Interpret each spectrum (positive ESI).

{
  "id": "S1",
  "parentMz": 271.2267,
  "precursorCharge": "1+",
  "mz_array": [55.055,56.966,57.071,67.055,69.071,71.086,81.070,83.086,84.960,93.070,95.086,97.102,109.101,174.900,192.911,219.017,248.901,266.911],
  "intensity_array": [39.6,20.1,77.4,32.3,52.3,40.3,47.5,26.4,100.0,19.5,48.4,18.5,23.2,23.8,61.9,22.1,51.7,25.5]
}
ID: Ion formula probably C16H31O3+. (p = 0.50). Retention 7.4 min.
Fragment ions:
  m/z 55.055 C4H7+
  m/z 57.071 C4H9+
  m/z 67.055 C5H7+
  m/z 69.071 C5H9+
  m/z 71.086 C5H11+
  m/z 81.070 C6H9+
  m/z 83.086 C6H11+
  m/z 93.070 C7H9+
  m/z 95.086 C7H11+
  m/z 97.102 C7H13+
  m/z 109.101 C8H13+

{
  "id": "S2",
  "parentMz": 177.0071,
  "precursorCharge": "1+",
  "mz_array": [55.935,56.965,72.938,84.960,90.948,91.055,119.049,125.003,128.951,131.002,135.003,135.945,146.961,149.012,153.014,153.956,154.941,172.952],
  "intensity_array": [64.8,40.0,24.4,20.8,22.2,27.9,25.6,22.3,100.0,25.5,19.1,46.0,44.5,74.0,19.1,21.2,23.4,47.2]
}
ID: Likely iron adduct ion: FeC2H9N4O2+. (p = 0.94). Retention 7.3 min.

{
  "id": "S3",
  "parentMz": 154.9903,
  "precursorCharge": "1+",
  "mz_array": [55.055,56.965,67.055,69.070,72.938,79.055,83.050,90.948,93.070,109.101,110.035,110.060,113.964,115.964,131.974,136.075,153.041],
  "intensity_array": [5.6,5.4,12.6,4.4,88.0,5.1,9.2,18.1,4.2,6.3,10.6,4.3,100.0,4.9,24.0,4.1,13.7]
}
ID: Likely iron adduct ion: FeC4H7N2O+. (p = 0.94). Retention 7.3 min.

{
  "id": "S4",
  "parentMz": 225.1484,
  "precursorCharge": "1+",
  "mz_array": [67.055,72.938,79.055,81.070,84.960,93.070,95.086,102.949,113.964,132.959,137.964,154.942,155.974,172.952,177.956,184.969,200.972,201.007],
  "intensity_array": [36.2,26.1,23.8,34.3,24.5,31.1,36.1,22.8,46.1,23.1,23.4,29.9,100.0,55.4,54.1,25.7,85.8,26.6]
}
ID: Ion formula probably C13H21O3+. A better scan would help confirm this. Some main peaks are unassigned, so the spectrum may be mixed. Retention 7.4 min.

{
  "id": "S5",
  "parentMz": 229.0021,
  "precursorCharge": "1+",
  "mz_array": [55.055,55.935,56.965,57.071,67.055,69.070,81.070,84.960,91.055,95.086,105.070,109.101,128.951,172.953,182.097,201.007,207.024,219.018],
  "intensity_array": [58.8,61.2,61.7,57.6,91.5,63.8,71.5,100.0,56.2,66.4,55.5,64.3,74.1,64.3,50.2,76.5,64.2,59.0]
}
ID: Precursor loses CO to 201.007. Retention 7.3 min.

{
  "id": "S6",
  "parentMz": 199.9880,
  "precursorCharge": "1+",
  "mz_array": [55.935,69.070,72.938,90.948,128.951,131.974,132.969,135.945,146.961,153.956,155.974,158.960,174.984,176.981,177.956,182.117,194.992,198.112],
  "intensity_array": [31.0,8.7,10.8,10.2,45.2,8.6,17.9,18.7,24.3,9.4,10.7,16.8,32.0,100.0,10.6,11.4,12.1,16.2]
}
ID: Likely inorganic or metal-containing ion. A better scan would help confirm this. (p = 0.78). Retention 7.5 min.

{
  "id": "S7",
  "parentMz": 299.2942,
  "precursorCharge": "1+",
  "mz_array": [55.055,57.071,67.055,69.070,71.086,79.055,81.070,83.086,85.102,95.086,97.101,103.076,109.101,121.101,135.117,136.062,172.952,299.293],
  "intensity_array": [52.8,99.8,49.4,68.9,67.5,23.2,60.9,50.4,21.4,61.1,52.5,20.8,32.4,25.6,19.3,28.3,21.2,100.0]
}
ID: Ranked ion formulas (unconfirmed): C19H39O2+ 0.90. The first would be C19H38O2 as [M+H]+. If C19H39O2+: fragment formulas: 135.117 C10H15+, 121.101 C9H13+, 109.101 C8H13+, 103.076 C5H11O2+, 97.101 C7H13+, 95.086 C7H11+, 85.102 C6H13+, 83.086 C6H11+, 81.070 C6H9+, 79.055 C6H7+, 71.086 C5H11+, 69.070 C5H9+, 67.055 C5H7+, 57.071 C4H9+, 55.055 C4H7+. Retention 7.5 min.

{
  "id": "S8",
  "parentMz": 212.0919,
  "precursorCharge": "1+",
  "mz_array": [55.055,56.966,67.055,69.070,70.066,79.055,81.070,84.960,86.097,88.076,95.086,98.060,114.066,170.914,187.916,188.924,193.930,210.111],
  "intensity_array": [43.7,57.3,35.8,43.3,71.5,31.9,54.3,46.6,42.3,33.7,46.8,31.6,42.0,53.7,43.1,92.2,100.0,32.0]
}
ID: Ion formula probably C10H14NO4+. A better scan would help confirm this. (p = 0.90). Retention 7.5 min.
Fragment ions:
  m/z 55.055 C4H7+
  m/z 67.055 C5H7+
  m/z 69.070 C5H9+
  m/z 70.066 C4H8N+
  m/z 79.055 C6H7+
  m/z 81.070 C6H9+
  m/z 88.076 C4H10NO+
  m/z 95.086 C7H11+
  m/z 98.060 C5H8NO+

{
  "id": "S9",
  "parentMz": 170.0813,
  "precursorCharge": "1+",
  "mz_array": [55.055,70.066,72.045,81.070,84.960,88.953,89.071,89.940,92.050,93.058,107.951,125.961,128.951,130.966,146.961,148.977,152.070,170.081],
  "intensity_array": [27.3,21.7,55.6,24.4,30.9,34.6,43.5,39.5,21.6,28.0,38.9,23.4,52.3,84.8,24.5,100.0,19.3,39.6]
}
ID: Composition C8H12NO3+; not identified further. A better scan would help confirm this. Retention 7.5 min.

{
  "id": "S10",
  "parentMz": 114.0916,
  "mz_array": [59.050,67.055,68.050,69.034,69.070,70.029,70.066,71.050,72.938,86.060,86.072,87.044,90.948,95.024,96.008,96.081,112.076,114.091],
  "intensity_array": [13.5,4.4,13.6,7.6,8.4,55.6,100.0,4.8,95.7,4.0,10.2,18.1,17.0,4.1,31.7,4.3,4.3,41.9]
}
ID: Likely formula C6H11NO ([M+H]+, ion C6H12NO+). (p = 0.88). Retention 7.4 min.
Fragment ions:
  m/z 59.050 C3H7O+ (C3H5N lost)
  m/z 67.055 C5H7+ (CH5NO lost)
  m/z 68.050 C4H6N+ (C2H6O lost)
  m/z 69.034 C4H5O+ (C2H7N lost)
  m/z 69.070 C5H9+ (CH3NO lost)
  m/z 70.029 C3H4NO+ (C3H8 lost)
  m/z 70.066 C4H8N+ (C2H4O lost)
  m/z 71.050 C4H7O+ (C2H5N lost)
  m/z 86.060 C4H8NO+ (C2H4 lost)
  m/z 96.081 C6H10N+ (H2O lost)
  m/z 114.091 C6H12NO+ precursor
Structure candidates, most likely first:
  Aminocaproic acid, NCCCCCC(=O)O as [M+H-H2O]+: 0.07
  2,4,5-trimethyl-2,5-dihydro-1,3-oxazole, CC1=NC(C)OC1C as [M+H]+: 0.04
  2-[[(1E)-buta-1,3-dienyl]amino]ethanol, C=CC=CNCCO as [M+H]+: 0.03
  other: 0.86

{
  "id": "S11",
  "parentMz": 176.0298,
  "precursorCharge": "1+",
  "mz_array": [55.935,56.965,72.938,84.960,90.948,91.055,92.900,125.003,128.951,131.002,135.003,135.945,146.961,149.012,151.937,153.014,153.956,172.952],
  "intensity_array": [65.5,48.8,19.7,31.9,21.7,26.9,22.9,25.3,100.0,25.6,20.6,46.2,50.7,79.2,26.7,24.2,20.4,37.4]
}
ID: Not annotated. Retention 7.5 min.

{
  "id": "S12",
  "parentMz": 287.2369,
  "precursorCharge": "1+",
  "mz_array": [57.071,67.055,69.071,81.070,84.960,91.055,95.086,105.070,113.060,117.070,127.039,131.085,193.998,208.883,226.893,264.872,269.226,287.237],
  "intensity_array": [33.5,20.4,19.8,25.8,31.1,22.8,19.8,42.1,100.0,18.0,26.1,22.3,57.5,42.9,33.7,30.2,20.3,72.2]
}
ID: Composition C20H31O+; not identified further. A better scan would help confirm this. Some main peaks are unassigned, so the spectrum may be mixed. Retention 7.4 min.

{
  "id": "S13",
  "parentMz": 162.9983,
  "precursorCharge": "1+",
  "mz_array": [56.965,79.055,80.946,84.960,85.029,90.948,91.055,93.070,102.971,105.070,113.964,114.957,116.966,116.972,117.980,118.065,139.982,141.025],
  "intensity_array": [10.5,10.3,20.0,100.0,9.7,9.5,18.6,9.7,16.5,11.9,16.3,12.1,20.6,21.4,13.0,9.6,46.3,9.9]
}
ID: Likely inorganic or metal-containing ion. A better scan would help confirm this. (p = 0.78). Retention 7.4 min.

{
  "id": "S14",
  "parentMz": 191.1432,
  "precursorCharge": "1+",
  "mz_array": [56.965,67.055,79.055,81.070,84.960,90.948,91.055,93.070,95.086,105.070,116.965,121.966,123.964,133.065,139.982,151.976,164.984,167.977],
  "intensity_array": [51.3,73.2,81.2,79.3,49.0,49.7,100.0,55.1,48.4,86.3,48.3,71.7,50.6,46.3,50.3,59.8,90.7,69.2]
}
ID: By mass alone: 105.070 C8H9+, 95.086 C7H11+, 93.070 C7H9+, 91.055 C7H7+, 81.070 C6H9+, 79.055 C6H7+, 67.055 C5H7+. Commonly read as 91.055 (benzyl or tropylium), though other structures fit. Retention 7.5 min.

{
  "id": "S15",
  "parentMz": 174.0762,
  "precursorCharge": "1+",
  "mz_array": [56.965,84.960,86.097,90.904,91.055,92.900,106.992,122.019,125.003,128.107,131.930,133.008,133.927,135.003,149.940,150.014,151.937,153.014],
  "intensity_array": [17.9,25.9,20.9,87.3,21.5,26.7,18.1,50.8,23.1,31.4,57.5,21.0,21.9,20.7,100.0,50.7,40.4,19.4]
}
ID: Ion formula probably C7H12NO4+. The call may need more than this one scan. Some main peaks are unassigned, so the spectrum may be mixed. Retention 7.5 min.

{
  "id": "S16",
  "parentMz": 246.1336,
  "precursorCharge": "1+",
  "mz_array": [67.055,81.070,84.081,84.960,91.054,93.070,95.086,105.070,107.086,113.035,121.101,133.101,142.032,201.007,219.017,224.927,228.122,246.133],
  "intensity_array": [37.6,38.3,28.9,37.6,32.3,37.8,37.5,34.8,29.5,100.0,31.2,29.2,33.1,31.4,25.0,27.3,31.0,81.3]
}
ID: Ion formula probably C11H20NO5+. Another ion of the same compound would help confirm this. Retention 7.3 min.

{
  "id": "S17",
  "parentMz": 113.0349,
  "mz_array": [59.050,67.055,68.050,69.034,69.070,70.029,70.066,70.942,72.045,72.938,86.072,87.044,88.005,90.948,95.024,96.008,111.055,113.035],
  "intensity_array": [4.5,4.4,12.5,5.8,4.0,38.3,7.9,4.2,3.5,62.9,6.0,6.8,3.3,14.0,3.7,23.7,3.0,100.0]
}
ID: Composition C4H5N2O2+; not identified further. A better scan would help confirm this. Retention 7.4 min.

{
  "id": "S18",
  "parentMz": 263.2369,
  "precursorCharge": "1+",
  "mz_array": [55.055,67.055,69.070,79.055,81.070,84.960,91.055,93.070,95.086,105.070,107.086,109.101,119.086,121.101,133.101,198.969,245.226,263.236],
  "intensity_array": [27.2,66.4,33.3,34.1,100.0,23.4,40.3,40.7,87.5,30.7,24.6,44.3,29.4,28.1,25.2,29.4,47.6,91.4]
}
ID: Composition C18H31O+; not identified further. (p = 1.00). Retention 7.5 min.
Fragment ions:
  m/z 55.055 C4H7+
  m/z 67.055 C5H7+
  m/z 69.070 C5H9+
  m/z 79.055 C6H7+
  m/z 81.070 C6H9+
  m/z 91.055 C7H7+
  m/z 93.070 C7H9+
  m/z 95.086 C7H11+
  m/z 105.070 C8H9+
  m/z 107.086 C8H11+
  m/z 109.101 C8H13+
  m/z 119.086 C9H11+
  m/z 121.101 C9H13+
  m/z 133.101 C10H13+
  m/z 245.226 C18H29+ (H2O lost)
  m/z 263.236 C18H31O+ precursor

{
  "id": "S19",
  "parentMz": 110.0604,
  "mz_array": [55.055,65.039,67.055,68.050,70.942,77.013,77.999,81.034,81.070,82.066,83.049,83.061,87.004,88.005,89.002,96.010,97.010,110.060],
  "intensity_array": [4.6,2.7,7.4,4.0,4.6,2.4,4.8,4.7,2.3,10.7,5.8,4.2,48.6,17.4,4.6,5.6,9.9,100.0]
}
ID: Composition C6H8NO+; not identified further. A better scan would help confirm this. Retention 7.5 min.

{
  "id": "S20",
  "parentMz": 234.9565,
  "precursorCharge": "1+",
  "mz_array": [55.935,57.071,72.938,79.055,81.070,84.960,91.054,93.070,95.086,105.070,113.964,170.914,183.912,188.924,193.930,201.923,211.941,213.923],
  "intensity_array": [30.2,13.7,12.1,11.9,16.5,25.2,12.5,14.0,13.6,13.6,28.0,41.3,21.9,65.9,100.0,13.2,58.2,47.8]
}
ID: Likely iron adduct ion: FeC5H8N2O3Cl+. (p = 0.69). Retention 7.5 min.

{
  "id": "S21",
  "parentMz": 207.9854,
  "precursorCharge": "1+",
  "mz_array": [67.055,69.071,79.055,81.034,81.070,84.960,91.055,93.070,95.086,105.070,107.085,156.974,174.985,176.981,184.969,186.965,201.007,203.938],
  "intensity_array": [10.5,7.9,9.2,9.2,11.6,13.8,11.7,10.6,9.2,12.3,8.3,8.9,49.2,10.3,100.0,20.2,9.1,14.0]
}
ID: No confident match or formula. Retention 7.5 min.

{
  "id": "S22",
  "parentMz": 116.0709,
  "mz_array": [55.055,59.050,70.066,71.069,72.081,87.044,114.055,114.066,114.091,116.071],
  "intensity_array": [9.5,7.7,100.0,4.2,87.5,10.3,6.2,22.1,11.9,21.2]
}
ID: Tentatively Proline, O=C(O)C1CCCN1 (C5H9NO2, [M+H]+). Likely class: Carboxylic acids and derivatives. (p = 0.68). Retention 7.4 min.
Fragment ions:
  m/z 55.055 C4H7+ (CH3NO2 lost)
  m/z 59.050 C3H7O+ (C2H3NO lost)
  m/z 70.066 C4H8N+ (CH2O2 lost)
  m/z 72.081 C4H10N+ (CO2 lost)
  m/z 87.044 C4H7O2+ (CH3N lost)
  m/z 116.071 C5H10NO2+ precursor
Structure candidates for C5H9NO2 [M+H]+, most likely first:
  Proline, O=C(O)C1CCCN1: 0.68
  2-imino-3-methylbutanoic acid, CC(C)C(=N)C(=O)O: 0.04
  2-(prop-1-enylamino)acetic acid, CC=CNCC(=O)O: 0.03
  other: 0.25

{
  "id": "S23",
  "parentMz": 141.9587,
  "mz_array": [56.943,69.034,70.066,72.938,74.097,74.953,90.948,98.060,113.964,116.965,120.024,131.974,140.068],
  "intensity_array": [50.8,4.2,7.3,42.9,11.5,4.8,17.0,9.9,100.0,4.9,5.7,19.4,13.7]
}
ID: Likely iron adduct ion: FeC3H4NO2+. (p = 0.97). Retention 7.5 min.

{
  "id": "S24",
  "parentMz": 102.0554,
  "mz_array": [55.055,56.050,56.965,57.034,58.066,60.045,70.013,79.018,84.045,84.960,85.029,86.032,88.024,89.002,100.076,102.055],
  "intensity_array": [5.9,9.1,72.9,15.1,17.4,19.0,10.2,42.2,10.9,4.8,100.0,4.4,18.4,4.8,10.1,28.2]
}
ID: Ion formula probably C4H8NO2+. (p = 0.67). Retention 7.5 min.
Fragment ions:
  m/z 56.050 C3H6N+ (CH2O2 lost)
  m/z 57.034 C3H5O+ (CH3NO lost)
  m/z 58.066 C3H8N+ (CO2 lost)
  m/z 60.045 C2H6NO+ (C2H2O lost)
  m/z 84.045 C4H6NO+ (H2O lost)
  m/z 85.029 C4H5O2+ (NH3 lost)
  m/z 102.055 C4H8NO2+ precursor

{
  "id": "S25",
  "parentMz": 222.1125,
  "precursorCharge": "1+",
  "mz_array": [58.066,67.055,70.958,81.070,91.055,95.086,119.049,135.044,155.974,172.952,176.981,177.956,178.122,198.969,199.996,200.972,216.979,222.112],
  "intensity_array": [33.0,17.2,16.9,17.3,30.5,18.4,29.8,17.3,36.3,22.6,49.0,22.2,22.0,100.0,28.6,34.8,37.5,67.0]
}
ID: Ion formula probably C12H16NO3+. The call may need more than this one scan. Some main peaks are unassigned, so the spectrum may be mixed. Retention 7.5 min.

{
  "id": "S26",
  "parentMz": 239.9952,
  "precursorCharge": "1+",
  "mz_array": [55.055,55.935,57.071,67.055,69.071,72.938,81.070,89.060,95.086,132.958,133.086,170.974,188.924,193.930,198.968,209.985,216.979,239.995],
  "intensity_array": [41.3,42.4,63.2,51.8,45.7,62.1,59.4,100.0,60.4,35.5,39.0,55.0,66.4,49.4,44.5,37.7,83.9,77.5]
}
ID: Likely inorganic or metal-containing ion. (p = 0.80). Retention 7.5 min.

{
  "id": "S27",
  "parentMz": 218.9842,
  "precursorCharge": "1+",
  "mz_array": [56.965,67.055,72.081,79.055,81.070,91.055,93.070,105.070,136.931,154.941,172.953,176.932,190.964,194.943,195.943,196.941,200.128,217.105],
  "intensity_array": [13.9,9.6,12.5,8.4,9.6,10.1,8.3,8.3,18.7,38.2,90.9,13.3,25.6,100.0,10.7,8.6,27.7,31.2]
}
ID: No annotation. Retention 7.3 min.

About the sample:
Source: Mus musculus
Mass spectrometer: Q Exactive Plus
Study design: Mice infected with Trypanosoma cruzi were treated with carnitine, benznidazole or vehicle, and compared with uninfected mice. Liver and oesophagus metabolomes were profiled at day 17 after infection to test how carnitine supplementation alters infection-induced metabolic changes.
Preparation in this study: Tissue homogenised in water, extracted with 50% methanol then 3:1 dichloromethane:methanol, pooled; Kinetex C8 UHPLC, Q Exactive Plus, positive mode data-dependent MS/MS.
Material: oesophagus
Method: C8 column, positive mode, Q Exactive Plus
Treatment: infected, carnitine
Strain: C3H/HeJ
Health: acute Chagas disease
Time: 17 days after infection
Project: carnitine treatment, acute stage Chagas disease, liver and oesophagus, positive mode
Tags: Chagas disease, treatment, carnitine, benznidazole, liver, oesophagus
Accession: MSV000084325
